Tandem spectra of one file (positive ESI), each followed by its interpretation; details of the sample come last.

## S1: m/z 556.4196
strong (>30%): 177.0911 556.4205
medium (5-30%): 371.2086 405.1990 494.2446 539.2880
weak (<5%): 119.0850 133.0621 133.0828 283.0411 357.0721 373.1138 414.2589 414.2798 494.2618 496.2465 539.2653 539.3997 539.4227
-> By mass alone: 119.0850 C9H11+. Ranked ion formulas (unconfirmed): C31H58NO7+ 0.18. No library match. It comes off at 3.7 min.

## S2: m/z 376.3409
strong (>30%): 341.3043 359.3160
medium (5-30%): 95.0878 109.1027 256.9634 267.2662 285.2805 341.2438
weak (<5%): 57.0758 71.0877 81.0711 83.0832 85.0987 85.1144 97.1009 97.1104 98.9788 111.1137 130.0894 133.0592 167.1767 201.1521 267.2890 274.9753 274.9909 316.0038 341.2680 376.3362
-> Tentatively the lipid MG 18:0 (C21H42O4, [M+NH4]+). A better scan would help confirm this. Confidence 0.60. It comes off at 3.7 min.
Peak formulas, by exact mass: m/z 285.2805 C18H37O2+ (loss of C3H9NO2); m/z 341.3043 C21H41O3+ (loss of H2O + NH3); m/z 359.3160 C21H43O4+ (loss of NH3)

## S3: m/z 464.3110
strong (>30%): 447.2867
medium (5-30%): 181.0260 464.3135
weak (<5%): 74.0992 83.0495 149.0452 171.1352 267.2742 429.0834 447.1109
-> Neutral losses: NH3 to 447.2867. Ranked ion formulas (unconfirmed): C23H47NO6P+ 0.55. If C23H47NO6P+: fragments: 447.2867 C23H44O6P+, 181.0260 C5H10O5P+. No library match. It comes off at 3.7 min.

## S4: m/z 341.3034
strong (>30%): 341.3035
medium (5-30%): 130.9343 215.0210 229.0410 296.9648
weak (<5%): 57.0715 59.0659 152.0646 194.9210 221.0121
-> Best ion formula, uncertain: C21H41O3+. Another ion of the same compound would help confirm this. It comes off at 3.7 min.

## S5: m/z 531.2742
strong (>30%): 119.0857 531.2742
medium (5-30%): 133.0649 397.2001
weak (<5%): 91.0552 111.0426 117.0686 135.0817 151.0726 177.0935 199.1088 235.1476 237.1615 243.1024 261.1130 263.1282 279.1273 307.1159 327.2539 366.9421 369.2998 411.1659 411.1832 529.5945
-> Best ion formula, uncertain: C33H39O6+. Another ion of the same compound would help confirm this. Confidence 0.78. It comes off at 3.6 min.
Peak formulas, by exact mass: m/z 119.0857 C9H11+; m/z 133.0649 C9H9O+; m/z 235.1476 C18H19+; m/z 243.1024 C15H15O3+; m/z 263.1282 C15H19O4+; m/z 397.2001 C24H29O5+; m/z 411.1832 C24H27O6+; m/z 531.2742 C33H39O6+ (precursor)

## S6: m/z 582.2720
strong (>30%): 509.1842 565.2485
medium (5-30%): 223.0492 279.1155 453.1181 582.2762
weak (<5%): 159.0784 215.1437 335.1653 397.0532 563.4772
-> Best ion formula, uncertain: C29H46NO7P2+. Confidence 0.59. It comes off at 3.5 min.
Peak formulas, by exact mass: m/z 223.0492 C4H17O6P2+; m/z 279.1155 C15H20O3P+; m/z 509.1842 C25H35O7P2+ (loss of C4H11N); m/z 565.2485 C29H43O7P2+ (loss of NH3); m/z 582.2762 C29H46NO7P2+ (precursor)

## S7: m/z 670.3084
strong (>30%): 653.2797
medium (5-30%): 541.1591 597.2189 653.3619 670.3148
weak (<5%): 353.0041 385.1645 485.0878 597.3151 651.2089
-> Ranked ion formulas (unconfirmed): C32H48NO14+ 0.18. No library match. It comes off at 3.8 min.

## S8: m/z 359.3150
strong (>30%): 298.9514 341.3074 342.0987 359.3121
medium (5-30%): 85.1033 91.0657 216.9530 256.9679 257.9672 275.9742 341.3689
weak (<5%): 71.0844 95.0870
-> Best ion formula, uncertain: C21H43O4+. It comes off at 3.7 min.

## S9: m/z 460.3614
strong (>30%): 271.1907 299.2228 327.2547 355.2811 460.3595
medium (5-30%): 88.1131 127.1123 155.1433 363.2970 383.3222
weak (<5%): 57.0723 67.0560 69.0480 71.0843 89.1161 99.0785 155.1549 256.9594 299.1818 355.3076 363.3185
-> By mass alone: 127.1123 C8H15O+, 88.1131 C5H14N+. No formula scored well. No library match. It comes off at 3.6 min.

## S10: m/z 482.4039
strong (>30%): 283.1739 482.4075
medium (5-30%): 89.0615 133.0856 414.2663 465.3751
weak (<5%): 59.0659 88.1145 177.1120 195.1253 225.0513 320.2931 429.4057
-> Best ion formula, uncertain: C25H56NO7+. This spectrum alone may not be enough to confirm it. Confidence 0.73. It comes off at 3.7 min.
Peak formulas, by exact mass: m/z 283.1739 C12H27O7+; m/z 482.4075 C25H56NO7+ (precursor)
Ranked candidates for C25H52O7 [M+NH4]+: CCCCCCCCCCCCCOCCOCCOCCOCCOCCOCCO (16%); CCCCCCCCCCCC(C)OCCOCCOCCOCCOCCOCCO (in silico) (6%); none of these (78%)

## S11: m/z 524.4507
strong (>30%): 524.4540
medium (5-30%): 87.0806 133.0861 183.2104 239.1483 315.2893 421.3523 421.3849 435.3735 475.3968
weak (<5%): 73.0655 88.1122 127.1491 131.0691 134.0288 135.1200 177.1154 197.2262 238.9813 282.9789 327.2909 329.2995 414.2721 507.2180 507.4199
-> Best ion formula, uncertain: C28H62NO7+. Confidence 0.51. It comes off at 3.7 min.
Peak formulas, by exact mass: m/z 73.0655 C4H9O+; m/z 87.0806 C5H11O+; m/z 127.1491 C9H19+; m/z 177.1154 C11H15NO+•; m/z 183.2104 C13H27+; m/z 239.1483 C10H23O6+; m/z 421.3523 C23H49O6+; m/z 524.4540 C28H62NO7+ (precursor)
Ranked candidates for C28H58O7 [M+NH4]+: CCCCCCCCCCCCCCCCOCCOCCOCCOCCOCCOCCO (29%); none of these (71%)

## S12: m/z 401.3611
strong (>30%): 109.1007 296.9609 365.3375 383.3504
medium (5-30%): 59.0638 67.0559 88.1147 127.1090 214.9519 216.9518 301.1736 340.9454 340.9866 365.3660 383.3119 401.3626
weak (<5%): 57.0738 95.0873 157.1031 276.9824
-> Neutral losses: H2O to 383.3504. By mass alone: 109.1007 C8H13+. No formula scored well. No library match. It comes off at 3.7 min.

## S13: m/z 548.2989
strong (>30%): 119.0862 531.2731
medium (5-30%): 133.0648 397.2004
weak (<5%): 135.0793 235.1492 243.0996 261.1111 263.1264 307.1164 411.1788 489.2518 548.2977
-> C33H42NO6+; most likely C33H38O6 as [M+NH4]+. No structure assigned. Confidence 0.90. It comes off at 3.6 min.
Peak formulas, by exact mass: m/z 119.0862 C9H11+; m/z 133.0648 C9H9O+; m/z 397.2004 C24H29O5+; m/z 411.1788 C24H27O6+; m/z 531.2731 C33H39O6+ (loss of NH3); m/z 548.2977 C33H42NO6+ (precursor)

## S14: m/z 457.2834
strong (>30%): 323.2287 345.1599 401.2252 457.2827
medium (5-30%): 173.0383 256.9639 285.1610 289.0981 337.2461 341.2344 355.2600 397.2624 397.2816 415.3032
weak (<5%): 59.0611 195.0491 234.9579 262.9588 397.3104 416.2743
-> Neutral losses: C2H4O2 to 397.2624. By mass alone: 59.0611 C2H7N2+. No formula scored well. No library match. It comes off at 3.7 min.

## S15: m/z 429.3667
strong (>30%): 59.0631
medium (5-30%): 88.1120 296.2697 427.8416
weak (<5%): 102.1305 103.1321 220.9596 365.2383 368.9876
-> Best ion formula, uncertain: C24H49N2O4+. Another ion of the same compound would help confirm this. It comes off at 3.5 min.

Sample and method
Sample origin: Homo sapiens
Sample: material: vitreous body; method: positive mode; clinical group: retinal detachment
Study: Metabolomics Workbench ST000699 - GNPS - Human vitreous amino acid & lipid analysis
